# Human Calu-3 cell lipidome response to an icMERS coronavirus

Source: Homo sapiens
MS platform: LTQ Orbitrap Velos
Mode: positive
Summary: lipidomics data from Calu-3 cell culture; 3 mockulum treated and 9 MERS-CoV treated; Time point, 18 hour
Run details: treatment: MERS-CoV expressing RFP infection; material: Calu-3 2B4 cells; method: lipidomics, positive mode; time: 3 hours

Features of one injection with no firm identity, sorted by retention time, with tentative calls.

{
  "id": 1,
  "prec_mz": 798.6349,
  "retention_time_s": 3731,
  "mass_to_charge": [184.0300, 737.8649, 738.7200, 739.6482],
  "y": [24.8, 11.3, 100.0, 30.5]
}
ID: Best ion formula, uncertain: C46H89NO7P+. Much of the strong signal is not assigned to this ion.

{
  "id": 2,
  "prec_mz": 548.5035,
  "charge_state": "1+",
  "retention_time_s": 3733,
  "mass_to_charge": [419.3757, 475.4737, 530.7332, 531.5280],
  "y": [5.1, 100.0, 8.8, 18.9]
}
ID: Ion formula C35H66NO3+; adduct and structure open. A better scan would help confirm this.

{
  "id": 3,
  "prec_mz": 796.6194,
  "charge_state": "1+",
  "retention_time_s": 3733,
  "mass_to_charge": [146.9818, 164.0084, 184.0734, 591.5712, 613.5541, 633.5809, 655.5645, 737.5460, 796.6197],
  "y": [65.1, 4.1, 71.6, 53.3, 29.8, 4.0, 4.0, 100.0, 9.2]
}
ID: Fragment formulas: 737.5460 C41H79NaO7P+, 146.9818 C2H5NaO4P+. Best ion formula, uncertain: C44H88NNaO7P+.

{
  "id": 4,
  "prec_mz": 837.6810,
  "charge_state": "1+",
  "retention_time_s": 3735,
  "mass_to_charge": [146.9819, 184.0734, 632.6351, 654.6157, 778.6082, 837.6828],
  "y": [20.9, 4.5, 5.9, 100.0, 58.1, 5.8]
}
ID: Peaks explained: 778.6082 C44H86NNaO6P+, 632.6351 C42H82NO2+, 146.9819 C2H5NaO4P+. Probably SM 42:1;O2, C47H95N2O6P, as [M+Na]+.

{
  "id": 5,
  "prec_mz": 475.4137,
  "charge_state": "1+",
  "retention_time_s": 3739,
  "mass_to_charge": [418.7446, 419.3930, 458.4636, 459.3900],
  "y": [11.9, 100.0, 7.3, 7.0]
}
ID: Best ion formula, uncertain: C31H55O3+. A better scan would help confirm this. Much of the strong signal is not assigned to this ion.

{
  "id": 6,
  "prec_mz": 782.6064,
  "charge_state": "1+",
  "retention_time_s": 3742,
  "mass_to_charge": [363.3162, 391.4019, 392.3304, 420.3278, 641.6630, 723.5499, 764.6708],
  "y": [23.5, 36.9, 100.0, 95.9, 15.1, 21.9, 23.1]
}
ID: Best ion formula, uncertain: C45H85NO7P+.

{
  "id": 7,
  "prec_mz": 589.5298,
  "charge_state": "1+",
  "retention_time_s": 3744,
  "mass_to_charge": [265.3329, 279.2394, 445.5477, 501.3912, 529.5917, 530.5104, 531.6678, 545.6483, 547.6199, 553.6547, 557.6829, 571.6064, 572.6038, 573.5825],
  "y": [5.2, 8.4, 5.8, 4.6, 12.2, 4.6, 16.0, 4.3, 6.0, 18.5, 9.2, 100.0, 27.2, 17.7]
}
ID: Reads as inorganic or metal-containing ion.

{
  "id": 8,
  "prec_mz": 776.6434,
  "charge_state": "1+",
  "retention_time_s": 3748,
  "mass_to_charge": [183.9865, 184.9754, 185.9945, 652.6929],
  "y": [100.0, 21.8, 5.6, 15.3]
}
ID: Best ion formula, uncertain: C44H89NO7P+. What was isolated is the M+2 isotope of that ion.

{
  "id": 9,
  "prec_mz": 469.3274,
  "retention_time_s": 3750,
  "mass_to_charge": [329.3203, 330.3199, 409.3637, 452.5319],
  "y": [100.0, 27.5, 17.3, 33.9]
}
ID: Best ion formula, uncertain: C28H46NaO4+. A better scan would help confirm this.
Ranked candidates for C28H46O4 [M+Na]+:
bis(2-propylheptyl) benzene-1,2-dicarboxylate, CCCCCC(CCC)COC(=O)c1ccccc1C(=O)OCC(CCC)CCCCC, p=0.05
Didecyl phthalate, CCCCCCCCCCOC(=O)c1ccccc1C(=O)OCCCCCCCCCC, p=0.04
bis(5-methyl-2-propan-2-ylhexyl) benzene-1,2-dicarboxylate, CC(C)CCC(COC(=O)c1ccccc1C(=O)OCC(CCC(C)C)C(C)C)C(C)C, p=0.04
something else, p=0.87

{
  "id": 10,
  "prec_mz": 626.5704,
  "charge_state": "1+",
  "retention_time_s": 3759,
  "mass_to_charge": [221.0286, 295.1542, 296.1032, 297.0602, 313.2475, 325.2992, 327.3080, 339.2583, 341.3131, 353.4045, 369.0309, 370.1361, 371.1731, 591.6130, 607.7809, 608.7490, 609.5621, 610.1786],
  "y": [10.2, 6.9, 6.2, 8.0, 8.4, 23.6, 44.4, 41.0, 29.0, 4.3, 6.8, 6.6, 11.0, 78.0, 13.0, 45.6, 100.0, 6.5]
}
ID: Best ion formula, uncertain: C38H76NO5+. A better scan would help confirm this.

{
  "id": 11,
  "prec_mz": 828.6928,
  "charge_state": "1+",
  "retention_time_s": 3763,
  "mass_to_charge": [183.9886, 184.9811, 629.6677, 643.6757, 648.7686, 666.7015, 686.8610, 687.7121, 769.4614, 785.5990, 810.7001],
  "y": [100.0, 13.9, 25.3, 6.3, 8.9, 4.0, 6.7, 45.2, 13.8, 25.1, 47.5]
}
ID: Best ion formula, uncertain: C48H94NO9+. A better scan would help confirm this.

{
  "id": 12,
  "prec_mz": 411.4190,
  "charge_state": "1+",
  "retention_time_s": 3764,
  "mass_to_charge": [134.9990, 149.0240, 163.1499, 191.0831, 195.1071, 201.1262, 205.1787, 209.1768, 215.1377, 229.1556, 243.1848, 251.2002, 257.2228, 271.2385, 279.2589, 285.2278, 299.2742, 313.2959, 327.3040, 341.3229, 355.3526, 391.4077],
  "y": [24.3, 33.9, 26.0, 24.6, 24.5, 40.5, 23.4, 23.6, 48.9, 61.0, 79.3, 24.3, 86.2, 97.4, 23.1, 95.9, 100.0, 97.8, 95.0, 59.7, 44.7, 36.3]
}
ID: Best ion formula, uncertain: C27H55O2+. A better scan would help confirm this. Much of the strong signal is not assigned to this ion.

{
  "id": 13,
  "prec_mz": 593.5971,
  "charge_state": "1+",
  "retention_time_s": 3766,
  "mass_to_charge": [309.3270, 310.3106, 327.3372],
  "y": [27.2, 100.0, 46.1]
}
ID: Fragments: 327.3372 C20H43N2O+, 310.3106 C20H40NO+, 309.3270 C20H41N2+. [M+H]+ of C38H76N2O2; probably CCCCCCCCCCCCCCCCCC(=O)NCCNC(=O)CCCCCCCCCCCCCCCCC or a near isomer.
Ranked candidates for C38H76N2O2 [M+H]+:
CCCCCCCCCCCCCCCCCC(=O)NCCNC(=O)CCCCCCCCCCCCCCCCC, p=0.75
something else, p=0.25

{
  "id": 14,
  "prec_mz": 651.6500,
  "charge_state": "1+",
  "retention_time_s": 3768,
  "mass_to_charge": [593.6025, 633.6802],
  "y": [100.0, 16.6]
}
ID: Reads as inorganic or metal-containing ion.

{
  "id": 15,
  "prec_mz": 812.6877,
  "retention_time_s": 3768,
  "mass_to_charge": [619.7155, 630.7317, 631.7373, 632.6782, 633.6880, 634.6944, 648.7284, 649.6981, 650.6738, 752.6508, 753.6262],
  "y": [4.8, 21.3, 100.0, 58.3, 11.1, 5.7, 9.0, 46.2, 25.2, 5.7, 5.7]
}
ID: Best ion formula, uncertain: C48H92NO8+. What was isolated is the M+2 isotope of that ion.

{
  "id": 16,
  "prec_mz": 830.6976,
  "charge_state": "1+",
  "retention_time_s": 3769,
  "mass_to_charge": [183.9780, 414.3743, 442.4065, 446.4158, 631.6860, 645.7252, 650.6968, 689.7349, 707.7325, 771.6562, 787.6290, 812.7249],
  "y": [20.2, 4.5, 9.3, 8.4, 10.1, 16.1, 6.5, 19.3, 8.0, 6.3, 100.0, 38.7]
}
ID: Best ion formula, uncertain: C48H97NO7P+. A better scan would help confirm this. Much of the strong signal is not assigned to this ion.

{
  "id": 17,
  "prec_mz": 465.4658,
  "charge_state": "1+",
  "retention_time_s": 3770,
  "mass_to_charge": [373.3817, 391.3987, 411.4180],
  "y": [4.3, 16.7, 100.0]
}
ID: Best ion formula, uncertain: C31H61O2+. This ion alone may not settle the call.

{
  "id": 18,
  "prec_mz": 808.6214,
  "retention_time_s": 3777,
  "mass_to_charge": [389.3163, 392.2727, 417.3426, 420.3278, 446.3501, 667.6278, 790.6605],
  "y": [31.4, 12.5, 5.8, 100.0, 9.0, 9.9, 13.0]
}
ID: Main product ions: 420.3278 C29H42NO+, 389.3163 C22H46O3P+. Best ion formula, uncertain: C47H87NO7P+.

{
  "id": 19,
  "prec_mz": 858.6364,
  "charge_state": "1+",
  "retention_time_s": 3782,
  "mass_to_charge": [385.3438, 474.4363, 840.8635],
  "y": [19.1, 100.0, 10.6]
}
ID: Tentatively the lipid PE 46:6 (C51H90NO8P, [M+H-H2O]+).

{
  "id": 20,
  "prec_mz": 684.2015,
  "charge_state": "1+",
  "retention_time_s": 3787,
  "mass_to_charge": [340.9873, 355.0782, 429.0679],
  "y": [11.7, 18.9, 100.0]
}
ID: Reads as siloxane background ion. A better scan would help confirm this.

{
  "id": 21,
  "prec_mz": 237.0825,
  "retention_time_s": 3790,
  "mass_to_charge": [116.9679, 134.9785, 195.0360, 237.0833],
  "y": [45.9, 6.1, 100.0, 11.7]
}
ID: Probably not a sample metabolite as such: calcium adduct ion, CaC8H21O3S+.

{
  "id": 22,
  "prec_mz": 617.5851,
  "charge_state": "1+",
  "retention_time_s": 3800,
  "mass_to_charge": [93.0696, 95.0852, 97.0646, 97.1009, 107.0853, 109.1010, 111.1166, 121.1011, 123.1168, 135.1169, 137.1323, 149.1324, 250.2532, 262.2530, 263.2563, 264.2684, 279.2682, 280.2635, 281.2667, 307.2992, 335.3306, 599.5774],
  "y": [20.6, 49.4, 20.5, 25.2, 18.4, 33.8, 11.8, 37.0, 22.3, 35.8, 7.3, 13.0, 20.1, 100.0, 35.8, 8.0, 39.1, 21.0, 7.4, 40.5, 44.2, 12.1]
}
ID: Best ion formula, uncertain: C41H77O3+. A better scan would help confirm this.
